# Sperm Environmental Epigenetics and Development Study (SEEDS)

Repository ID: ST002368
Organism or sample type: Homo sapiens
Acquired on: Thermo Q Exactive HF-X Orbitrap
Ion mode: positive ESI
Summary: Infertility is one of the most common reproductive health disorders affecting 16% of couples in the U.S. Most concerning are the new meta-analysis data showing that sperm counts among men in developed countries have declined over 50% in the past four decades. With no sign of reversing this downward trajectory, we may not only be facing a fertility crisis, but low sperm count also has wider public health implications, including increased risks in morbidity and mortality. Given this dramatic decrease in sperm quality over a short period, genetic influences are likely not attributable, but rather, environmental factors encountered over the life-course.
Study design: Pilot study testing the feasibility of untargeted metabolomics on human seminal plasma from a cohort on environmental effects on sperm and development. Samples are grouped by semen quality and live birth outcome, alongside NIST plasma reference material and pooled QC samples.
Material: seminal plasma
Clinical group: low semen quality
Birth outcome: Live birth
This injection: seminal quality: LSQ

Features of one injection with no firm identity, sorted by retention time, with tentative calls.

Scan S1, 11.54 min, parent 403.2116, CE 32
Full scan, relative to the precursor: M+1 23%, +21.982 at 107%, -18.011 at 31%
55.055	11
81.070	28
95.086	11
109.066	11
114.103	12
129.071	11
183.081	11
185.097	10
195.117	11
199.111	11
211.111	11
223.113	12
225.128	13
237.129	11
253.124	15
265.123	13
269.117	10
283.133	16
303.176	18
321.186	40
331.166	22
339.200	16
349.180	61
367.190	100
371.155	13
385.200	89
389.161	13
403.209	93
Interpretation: Mass differences fit 2 H2O to 367.190, 3 H2O to 349.180. Fragments with one fitting formula: 114.103 C5H12N3+, 95.086 C7H11+, 81.070 C6H9+, 55.055 C4H7+. No formula scored well. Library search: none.

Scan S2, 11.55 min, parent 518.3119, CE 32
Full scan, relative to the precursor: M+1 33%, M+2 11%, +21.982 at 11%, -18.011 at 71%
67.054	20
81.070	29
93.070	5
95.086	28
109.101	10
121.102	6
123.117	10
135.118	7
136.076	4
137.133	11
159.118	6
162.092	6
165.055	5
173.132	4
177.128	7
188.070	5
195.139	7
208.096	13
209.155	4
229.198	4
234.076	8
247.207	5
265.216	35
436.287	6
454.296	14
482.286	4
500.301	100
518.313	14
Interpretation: Mass differences fit H2O to 500.301, CH2O2 + H2O to 454.296. Tentative composition C29H44NO7+. Confidence 0.87.

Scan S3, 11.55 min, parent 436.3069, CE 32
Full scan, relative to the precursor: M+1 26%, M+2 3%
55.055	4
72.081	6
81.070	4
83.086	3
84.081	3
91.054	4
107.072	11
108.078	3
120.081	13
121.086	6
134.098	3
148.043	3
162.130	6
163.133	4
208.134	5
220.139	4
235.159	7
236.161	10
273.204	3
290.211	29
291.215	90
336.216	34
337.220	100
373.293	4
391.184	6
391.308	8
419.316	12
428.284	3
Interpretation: Tentative composition C25H42NO5+. A better scan would help confirm this.

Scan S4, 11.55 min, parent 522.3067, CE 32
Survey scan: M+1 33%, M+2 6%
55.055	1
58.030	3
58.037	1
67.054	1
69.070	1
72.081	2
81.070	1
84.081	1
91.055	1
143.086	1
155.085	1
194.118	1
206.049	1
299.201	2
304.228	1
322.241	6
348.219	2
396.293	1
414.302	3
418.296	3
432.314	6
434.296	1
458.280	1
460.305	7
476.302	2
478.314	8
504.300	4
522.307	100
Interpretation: Mass differences fit CH2O2 to 476.302. Fragments with one fitting formula: 155.085 C12H11+, 84.081 C5H10N+, 81.070 C6H9+, 72.081 C4H10N+, 69.070 C5H9+. No formula scored well. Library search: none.

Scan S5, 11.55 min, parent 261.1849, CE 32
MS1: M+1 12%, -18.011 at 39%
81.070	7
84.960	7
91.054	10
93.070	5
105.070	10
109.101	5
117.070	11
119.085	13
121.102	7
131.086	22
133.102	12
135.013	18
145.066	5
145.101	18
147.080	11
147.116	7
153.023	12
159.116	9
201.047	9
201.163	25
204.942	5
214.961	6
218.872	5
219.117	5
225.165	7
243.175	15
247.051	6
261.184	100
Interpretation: Mass differences fit H2O to 243.175, 2 H2O to 225.165, C2H4O2 to 201.163. Fragments with one fitting formula: 145.101 C11H13+, 133.102 C10H13+, 131.086 C10H11+, 119.085 C9H11+, 117.070 C9H9+. No formula scored well. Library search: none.

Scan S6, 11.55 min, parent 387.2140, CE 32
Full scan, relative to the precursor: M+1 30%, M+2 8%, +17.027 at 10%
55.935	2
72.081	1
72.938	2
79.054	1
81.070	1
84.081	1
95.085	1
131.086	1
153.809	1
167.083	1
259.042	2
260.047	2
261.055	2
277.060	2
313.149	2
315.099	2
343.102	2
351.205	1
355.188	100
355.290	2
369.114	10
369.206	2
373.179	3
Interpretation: Mass differences fit CH4O to 355.188. Ion formula C21H32NaO5+; adduct and structure open. A better scan would help confirm this. Confidence 0.90.

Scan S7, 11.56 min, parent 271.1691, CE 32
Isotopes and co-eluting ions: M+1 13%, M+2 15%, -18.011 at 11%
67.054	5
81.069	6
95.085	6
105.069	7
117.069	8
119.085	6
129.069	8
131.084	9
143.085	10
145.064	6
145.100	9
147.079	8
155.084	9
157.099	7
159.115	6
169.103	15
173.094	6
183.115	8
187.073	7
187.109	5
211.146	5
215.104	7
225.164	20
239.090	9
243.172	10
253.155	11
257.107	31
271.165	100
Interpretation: Mass differences fit CH2O2 to 225.164. Fragments with one fitting formula: 67.054 C5H7+. No formula scored well. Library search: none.

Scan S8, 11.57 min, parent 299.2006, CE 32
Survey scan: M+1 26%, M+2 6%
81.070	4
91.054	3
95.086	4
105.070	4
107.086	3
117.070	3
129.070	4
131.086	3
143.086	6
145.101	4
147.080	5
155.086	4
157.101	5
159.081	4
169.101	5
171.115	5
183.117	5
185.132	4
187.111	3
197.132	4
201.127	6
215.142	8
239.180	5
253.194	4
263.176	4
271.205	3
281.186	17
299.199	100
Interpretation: Mass differences fit CO to 271.205, CH2O2 to 253.194, C2H4O2 to 239.180. Fragments with one fitting formula: 169.101 C13H13+, 143.086 C11H11+, 129.070 C10H9+, 105.070 C8H9+, 81.070 C6H9+. No formula scored well. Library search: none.

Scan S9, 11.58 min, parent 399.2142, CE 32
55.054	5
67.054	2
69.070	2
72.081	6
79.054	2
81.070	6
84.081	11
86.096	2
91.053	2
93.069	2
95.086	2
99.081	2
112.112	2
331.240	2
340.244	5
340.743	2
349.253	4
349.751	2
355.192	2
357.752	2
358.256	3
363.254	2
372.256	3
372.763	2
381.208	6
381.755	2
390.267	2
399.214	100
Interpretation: Fragments with one fitting formula: 112.112 C7H14N+, 84.081 C5H10N+, 81.070 C6H9+, 72.081 C4H10N+, 55.054 C4H7+. Often a marker: 84.081 (lysine or pipecolate immonium); isomers are possible. No formula scored well. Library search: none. The spectrum may be mixed.

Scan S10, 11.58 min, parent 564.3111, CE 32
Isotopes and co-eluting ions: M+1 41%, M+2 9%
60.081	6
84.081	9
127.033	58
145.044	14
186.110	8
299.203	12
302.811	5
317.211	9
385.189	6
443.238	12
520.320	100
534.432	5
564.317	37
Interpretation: Fragments with one fitting formula: 84.081 C5H10N+, 60.081 C3H10N+. No formula scored well. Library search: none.

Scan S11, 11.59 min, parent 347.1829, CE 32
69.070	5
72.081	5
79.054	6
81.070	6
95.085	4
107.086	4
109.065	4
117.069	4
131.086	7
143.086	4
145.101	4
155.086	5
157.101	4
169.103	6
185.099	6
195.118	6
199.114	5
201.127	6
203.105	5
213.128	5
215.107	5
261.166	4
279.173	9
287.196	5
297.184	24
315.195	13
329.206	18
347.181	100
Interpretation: Tentative composition C18H28NaO5+. A better scan would help confirm this. The spectrum may be mixed.

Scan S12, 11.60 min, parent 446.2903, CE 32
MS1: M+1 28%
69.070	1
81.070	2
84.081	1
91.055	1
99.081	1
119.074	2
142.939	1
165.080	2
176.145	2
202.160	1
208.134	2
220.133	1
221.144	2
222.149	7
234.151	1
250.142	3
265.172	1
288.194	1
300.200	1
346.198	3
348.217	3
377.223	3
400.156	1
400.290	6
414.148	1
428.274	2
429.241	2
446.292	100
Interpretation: Tentative composition C26H40NO5+. A better scan would help confirm this.

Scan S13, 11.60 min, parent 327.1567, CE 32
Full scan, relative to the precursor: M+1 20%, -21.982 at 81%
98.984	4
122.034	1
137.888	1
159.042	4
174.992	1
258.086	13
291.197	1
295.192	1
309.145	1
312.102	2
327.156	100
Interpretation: Mass differences fit H2O to 309.145. Tentative composition C18H24NaO4+. Confidence 0.70.

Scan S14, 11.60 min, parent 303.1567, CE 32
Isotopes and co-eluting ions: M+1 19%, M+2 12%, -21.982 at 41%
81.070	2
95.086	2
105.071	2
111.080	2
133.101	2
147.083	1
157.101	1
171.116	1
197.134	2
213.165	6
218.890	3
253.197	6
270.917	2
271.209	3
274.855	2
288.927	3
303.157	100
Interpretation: Mass differences fit C5H8O4 to 171.116. Tentative composition C16H24NaO4+. A better scan would help confirm this.

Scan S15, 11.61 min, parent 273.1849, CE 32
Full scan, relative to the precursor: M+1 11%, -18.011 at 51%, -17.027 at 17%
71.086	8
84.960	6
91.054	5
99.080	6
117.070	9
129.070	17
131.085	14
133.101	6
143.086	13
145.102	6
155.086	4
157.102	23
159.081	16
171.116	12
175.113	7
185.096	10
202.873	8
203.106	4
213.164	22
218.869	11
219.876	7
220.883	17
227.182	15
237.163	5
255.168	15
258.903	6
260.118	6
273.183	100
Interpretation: Mass differences fit 2 H2O to 237.163, C2H4O2 to 213.164. Fragments with one fitting formula: 157.102 C12H13+, 143.086 C11H11+, 131.085 C10H11+, 129.070 C10H9+, 117.070 C9H9+. No formula scored well. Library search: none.

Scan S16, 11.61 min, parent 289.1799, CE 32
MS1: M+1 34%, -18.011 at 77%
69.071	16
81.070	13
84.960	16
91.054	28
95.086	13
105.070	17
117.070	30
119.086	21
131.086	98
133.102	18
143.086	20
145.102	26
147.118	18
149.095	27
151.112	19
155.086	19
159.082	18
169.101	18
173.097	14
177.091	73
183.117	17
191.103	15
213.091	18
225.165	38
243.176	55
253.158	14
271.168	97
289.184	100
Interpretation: Mass differences fit 2 H2O to 253.158, CH2O2 to 243.176, CH2O2 + H2O to 225.165. Fragments with one fitting formula: 145.102 C11H13+, 131.086 C10H11+, 119.086 C9H11+, 117.070 C9H9+, 91.054 C7H7+. Often a marker: 91.054 (benzyl or tropylium); isomers are possible. No formula scored well. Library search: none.

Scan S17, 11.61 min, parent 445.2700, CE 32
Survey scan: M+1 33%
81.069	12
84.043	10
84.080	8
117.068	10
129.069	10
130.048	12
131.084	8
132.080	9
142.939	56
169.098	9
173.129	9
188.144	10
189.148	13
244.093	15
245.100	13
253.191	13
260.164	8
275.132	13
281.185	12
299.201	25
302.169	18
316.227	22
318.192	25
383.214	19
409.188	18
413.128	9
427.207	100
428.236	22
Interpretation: Mass differences fit C5H7NO3 to 316.227. Tentative composition C25H37N2O5+. A better scan would help confirm this.

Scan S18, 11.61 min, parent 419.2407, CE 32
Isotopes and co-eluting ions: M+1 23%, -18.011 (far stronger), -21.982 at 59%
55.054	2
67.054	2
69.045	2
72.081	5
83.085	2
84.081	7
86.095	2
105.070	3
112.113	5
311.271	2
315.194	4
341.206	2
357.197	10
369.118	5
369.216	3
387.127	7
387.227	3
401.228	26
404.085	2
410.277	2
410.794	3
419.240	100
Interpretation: Fragments with one fitting formula: 112.113 C7H14N+, 105.070 C8H9+, 84.081 C5H10N+, 72.081 C4H10N+, 69.045 C3H5N2+. Often a marker: 84.081 (lysine or pipecolate immonium); isomers are possible. No formula scored well. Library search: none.

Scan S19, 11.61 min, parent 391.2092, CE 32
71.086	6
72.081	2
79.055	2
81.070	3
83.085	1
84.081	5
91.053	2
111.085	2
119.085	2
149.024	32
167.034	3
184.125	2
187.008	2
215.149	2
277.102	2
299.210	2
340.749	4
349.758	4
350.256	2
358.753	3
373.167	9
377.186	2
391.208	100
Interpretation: Fragments with one fitting formula: 84.081 C5H10N+, 81.070 C6H9+, 72.081 C4H10N+, 71.086 C5H11+. Often a marker: 84.081 (lysine or pipecolate immonium); isomers are possible. No formula scored well. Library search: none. The spectrum may be mixed.
